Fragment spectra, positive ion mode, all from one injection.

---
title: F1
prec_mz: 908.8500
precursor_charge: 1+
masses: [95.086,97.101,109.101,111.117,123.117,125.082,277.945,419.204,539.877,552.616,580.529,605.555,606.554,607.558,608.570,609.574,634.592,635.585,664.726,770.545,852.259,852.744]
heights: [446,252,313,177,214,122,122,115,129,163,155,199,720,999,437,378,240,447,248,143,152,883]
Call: Small ions: 123.117 C9H15+, 111.117 C8H15+, 109.101 C8H13+, 97.101 C7H13+, 95.086 C7H11+. Observed at 4364 s.

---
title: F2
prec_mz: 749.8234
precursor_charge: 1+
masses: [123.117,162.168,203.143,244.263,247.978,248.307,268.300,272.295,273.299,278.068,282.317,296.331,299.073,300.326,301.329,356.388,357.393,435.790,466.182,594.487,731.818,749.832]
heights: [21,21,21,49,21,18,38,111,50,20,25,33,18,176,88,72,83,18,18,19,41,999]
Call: Mass differences fit H2O to 731.818. Small ions: 123.117 C9H15+. Observed at 4366 s.

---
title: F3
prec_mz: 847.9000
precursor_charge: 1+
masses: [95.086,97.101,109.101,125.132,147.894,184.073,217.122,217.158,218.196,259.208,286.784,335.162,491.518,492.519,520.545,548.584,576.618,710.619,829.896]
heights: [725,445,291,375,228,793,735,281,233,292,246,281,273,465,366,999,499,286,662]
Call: Small ions: 125.132 C9H17+, 109.101 C8H13+, 97.101 C7H13+, 95.086 C7H11+. Observed at 4367 s.

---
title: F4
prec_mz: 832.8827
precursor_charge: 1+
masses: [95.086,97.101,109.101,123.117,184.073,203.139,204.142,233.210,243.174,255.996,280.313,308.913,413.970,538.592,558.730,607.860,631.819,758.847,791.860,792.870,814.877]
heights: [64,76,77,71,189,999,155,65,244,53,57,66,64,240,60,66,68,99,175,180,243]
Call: Mass differences fit H2O to 814.877. Ion formula probably C56H114NO2+. A better scan would help confirm this. Observed at 4369 s.

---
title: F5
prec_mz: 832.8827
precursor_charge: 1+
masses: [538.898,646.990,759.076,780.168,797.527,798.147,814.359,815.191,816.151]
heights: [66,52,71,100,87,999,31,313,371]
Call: Ion formula probably C56H114NO2+. A better scan would help confirm this. Some main peaks are unassigned, so the spectrum may be mixed. Observed at 4369 s.

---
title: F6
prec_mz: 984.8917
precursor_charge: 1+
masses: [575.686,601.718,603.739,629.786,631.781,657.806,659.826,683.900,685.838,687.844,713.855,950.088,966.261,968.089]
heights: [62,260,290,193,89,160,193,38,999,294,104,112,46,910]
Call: Ion formula probably C63H118NO6+. Observed at 4370 s.

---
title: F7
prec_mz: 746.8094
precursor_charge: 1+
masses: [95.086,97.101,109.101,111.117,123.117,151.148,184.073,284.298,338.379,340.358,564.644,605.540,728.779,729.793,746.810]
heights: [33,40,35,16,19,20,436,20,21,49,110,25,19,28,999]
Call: Small ions: 109.101 C8H13+, 97.101 C7H13+, 95.086 C7H11+. Observed at 4372 s.

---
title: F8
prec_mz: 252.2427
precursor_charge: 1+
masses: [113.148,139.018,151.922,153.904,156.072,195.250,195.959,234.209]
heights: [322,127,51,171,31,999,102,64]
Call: The ion is C15H30N3+. A better scan would help confirm this. Some main peaks are unassigned, so the spectrum may be mixed. Observed at 4375 s.

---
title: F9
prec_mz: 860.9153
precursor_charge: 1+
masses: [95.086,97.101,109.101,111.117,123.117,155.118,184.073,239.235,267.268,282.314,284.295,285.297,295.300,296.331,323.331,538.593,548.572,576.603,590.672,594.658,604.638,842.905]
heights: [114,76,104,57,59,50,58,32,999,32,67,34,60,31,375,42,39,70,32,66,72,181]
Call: Mass differences fit H2O to 842.905. Small ions: 123.117 C9H15+, 111.117 C8H15+, 109.101 C8H13+, 97.101 C7H13+, 95.086 C7H11+. Observed at 4376 s.

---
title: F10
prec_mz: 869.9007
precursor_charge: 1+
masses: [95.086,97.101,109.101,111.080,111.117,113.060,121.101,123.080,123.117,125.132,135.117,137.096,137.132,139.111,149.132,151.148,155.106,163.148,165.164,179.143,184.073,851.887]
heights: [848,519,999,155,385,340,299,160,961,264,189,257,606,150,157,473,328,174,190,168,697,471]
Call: Small ions: 137.132 C10H17+, 123.117 C9H15+, 109.101 C8H13+, 97.101 C7H13+, 95.086 C7H11+. Observed at 4378 s.

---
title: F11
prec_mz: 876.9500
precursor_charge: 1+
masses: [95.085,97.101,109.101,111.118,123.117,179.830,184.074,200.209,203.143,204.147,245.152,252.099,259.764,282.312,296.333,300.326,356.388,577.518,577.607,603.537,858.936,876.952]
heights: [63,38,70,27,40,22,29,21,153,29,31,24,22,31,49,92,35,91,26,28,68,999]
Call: Small ions: 123.117 C9H15+, 109.101 C8H13+, 97.101 C7H13+, 95.085 C7H11+. Observed at 4382 s.

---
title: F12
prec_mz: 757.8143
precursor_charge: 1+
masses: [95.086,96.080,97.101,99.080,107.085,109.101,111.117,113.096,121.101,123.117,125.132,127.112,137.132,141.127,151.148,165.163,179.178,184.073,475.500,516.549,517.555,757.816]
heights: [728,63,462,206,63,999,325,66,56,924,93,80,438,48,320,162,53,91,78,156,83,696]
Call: Formula candidates: C53H105O+ 0.61. If right, neutral C53H104O, [M+H]+. Under C53H105O+: fragment formulas: 123.117 C9H15+, 109.101 C8H13+. Observed at 4383 s.

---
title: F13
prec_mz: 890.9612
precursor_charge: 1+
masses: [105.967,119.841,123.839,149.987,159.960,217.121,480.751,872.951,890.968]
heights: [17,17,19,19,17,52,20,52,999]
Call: Mass differences fit H2O to 872.951. Ion formula probably C60H124NO2+. Observed at 4388 s.

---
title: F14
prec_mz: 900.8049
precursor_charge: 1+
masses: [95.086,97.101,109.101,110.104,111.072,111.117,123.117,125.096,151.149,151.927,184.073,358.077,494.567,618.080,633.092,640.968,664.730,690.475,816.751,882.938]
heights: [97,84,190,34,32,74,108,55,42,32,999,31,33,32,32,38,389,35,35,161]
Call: Small ions: 123.117 C9H15+, 111.117 C8H15+, 109.101 C8H13+, 97.101 C7H13+, 95.086 C7H11+. Observed at 4389 s.

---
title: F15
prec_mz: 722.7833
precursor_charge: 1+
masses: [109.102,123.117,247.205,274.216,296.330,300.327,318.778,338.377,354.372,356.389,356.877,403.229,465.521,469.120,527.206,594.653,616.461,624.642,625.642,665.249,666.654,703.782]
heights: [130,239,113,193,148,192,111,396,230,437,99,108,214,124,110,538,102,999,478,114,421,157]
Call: Small ions: 123.117 C9H15+, 109.102 C8H13+. Observed at 4393 s.

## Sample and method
Species: Homo sapiens
Acquired on: LTQ Orbitrap Velos
Study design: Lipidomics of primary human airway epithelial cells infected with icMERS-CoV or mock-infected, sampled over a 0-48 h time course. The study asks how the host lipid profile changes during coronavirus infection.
Time: 12 h
Method: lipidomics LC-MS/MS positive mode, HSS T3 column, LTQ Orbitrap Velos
Material: primary human airway epithelial cells
Treatment: mock infection
Dataset: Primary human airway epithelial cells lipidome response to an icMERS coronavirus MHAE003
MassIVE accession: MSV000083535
